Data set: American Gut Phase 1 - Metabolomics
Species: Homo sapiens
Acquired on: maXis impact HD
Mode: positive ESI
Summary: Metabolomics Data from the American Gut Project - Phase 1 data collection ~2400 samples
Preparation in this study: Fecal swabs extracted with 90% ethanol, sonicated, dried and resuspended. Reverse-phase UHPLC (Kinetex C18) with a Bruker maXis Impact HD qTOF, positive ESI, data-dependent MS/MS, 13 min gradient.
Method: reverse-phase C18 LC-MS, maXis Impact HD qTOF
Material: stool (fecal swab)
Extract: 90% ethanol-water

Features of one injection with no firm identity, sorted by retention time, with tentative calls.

{"SpectrumId": "F1", "PrecursorMz": 1017.4882, "RtS": 237, "msms": {"141.017": 201, "149.130": 243, "159.116": [139, "C12H15+"], "173.135": 145, "189.163": [209, "C14H21+"], "190.165": 139, "207.175": [163, "C14H23O+"], "215.183": 171, "233.157": 175, "247.171": 418, "321.081": [147, "C12H17O10+"], "393.318": 292, "435.328": [225, "C23H47O7+"], "453.335": [302, "C30H45O3+"], "481.328": [852, "C31H45O4+"], "482.337": [518, "C31H46O4+•"], "499.343": [999, "C31H47O5+"], "500.343": [215, "C38H44+•"], "657.354": 187, "675.374": [261, "C37H55O11+"], "676.376": 209, "693.395": 404}}
Result: C49H77O22+; most likely C49H76O22 as [M+H]+. No structure assigned.
Possible structures for C49H76O22 [M+H]+ (probability): COC(=O)C1(C)CCC2(C(=O)OC3OC(CO)C(O)C(O)C3O)CCC3(C)C(=CCC4C5(C)CCC(OC6OC(C(=O)O)C(O)C(OC7OC(CO)C(O)C(O)C7O)C6O)C(C)(CO)C5CCC43C)C2C1 (in silico), p=0.07; COC(=O)C1(C)CCC2(C(=O)OC3OC(CO)C(O)C(O)C3O)CCC3(C)C(=CCC4C5(C)CCC(OC6OC(C(=O)O)C(O)C(O)C6OC6OC(CO)C(O)C(O)C6O)C(C)(CO)C5CCC43C)C2C1 (in silico), p=0.06; none of these, p=0.87

{"SpectrumId": "F2", "PrecursorMz": 855.4382, "RtS": 246, "msms": {"149.133": 192, "161.129": 178, "163.061": [181, "C6H11O5+"], "175.143": 208, "187.150": 153, "189.161": 183, "205.157": [183, "C14H21O+"], "233.147": 186, "435.327": [416, "C30H43O2+"], "441.301": [329, "C28H41O4+"], "453.337": [884, "C30H45O3+"], "454.263": [156, "C35H34+•"], "454.336": 287, "468.295": 161, "469.355": 178, "481.334": [991, "C24H49O9+"], "482.335": 244, "499.346": [999, "C24H51O10+"], "500.351": 186, "657.354": 246, "693.377": 249, "774.956": 161}}
Result: Best ion formula, uncertain: C43H67O17+.

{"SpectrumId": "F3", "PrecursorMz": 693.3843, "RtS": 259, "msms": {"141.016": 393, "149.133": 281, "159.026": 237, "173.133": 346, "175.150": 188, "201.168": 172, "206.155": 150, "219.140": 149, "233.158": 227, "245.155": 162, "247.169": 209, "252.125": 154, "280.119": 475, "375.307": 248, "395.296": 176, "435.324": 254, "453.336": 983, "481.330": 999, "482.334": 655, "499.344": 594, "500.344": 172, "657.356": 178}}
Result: Ion formula C37H57O12+; adduct and structure open. This scan alone may not settle the call.

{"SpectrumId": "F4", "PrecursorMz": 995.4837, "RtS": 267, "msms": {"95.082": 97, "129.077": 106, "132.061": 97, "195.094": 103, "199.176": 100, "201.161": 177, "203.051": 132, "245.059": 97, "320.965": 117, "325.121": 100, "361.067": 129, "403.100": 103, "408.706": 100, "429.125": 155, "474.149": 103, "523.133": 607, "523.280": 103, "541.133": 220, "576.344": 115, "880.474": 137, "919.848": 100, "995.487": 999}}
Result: Best ion formula, uncertain: C48H76NaO20+.

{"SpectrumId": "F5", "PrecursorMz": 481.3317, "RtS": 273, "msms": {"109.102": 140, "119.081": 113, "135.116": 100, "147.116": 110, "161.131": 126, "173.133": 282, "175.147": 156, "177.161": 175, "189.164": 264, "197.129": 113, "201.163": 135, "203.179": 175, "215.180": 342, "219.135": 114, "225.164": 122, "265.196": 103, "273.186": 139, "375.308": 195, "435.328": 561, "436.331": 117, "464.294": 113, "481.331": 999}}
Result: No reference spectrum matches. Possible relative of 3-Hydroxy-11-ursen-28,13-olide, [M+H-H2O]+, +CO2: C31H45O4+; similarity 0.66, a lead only. No formula scored well. Losses from the precursor: CH2O2 to 435.328. Low-mass fragments fit 173.133 C13H17+, 147.116 C11H15+, 135.116 C10H15+, 109.102 C8H13+.

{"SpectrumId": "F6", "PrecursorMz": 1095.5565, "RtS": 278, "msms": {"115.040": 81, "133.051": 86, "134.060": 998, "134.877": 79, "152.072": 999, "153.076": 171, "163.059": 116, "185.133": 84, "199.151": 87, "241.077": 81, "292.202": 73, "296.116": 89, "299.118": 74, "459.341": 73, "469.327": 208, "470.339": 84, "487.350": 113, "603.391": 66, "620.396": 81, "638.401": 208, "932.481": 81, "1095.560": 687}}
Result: Best ion formula, uncertain: C55H84NO21+. The selected precursor is its M+1 isotope peak.

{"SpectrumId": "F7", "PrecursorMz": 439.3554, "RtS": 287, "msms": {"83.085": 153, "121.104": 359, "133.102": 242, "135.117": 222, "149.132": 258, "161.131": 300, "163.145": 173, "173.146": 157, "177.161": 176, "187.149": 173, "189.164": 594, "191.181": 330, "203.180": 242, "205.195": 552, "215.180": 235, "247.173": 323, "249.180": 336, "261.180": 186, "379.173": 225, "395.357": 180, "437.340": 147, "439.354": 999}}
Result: Ion formula C30H47O2+; adduct and structure open.

{"SpectrumId": "F8", "PrecursorMz": 649.3937, "RtS": 289, "msms": {"111.081": [90, "C7H11O+"], "141.018": [406, "C6H5O4+"], "149.132": [281, "C11H17+"], "163.146": 143, "175.149": 184, "187.146": 121, "189.163": [179, "C14H21+"], "191.185": 99, "201.161": 184, "203.178": [182, "C15H23+"], "205.161": 91, "207.170": 105, "215.185": 90, "249.185": [146, "C16H25O2+"], "397.308": [188, "C27H41O2+"], "409.345": [385, "C29H45O+"], "437.341": [999, "C30H45O2+"], "438.345": 169, "455.354": [553, "C30H47O3+ loss of C6H10O7"], "567.376": 105, "613.366": 121, "649.390": [99, "C36H57O10+ (precursor)"]}}
Result: C36H57O10+; most likely C36H56O10 as [M+H]+. No structure assigned.

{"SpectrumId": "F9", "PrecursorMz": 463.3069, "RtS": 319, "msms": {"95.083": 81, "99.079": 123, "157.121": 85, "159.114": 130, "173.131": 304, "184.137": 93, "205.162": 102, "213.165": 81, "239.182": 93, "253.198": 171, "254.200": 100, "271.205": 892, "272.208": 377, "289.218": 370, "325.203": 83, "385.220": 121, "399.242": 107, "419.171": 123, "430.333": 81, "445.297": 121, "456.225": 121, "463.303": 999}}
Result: Best ion formula, uncertain: C27H43O6+.

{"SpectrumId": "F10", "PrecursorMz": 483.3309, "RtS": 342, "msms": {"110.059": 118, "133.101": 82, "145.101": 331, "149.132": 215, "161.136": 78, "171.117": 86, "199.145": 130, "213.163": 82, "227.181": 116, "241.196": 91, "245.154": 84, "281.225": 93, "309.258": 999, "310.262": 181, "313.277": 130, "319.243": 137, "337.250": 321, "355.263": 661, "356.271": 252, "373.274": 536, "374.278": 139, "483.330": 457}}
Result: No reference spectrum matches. No formula scored well. Low-mass fragments fit 171.117 C13H15+, 149.132 C11H17+, 145.101 C11H13+.

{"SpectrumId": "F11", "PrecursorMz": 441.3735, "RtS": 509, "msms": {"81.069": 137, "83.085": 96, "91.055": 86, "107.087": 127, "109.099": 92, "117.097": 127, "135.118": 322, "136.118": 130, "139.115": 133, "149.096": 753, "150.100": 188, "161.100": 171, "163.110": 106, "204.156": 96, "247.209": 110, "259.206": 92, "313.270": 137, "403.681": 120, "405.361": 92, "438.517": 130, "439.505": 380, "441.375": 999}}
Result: Best ion formula, uncertain: C30H49O2+.

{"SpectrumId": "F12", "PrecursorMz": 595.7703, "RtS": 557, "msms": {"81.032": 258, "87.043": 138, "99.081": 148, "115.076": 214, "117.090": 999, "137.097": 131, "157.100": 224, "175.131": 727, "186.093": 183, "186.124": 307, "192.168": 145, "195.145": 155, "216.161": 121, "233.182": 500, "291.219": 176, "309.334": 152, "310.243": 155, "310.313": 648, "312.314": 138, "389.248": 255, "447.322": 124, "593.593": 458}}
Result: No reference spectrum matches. No formula scored well. Low-mass fragments fit 115.076 C6H11O2+, 99.081 C6H11O+.

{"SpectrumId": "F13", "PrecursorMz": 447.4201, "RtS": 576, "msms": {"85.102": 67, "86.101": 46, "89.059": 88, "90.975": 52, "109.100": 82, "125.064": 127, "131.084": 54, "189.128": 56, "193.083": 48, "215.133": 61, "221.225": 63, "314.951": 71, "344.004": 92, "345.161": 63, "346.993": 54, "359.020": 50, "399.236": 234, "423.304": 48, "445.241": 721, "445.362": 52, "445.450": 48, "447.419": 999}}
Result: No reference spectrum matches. No formula scored well. Low-mass fragments fit 89.059 C4H9O2+, 85.102 C6H13+.
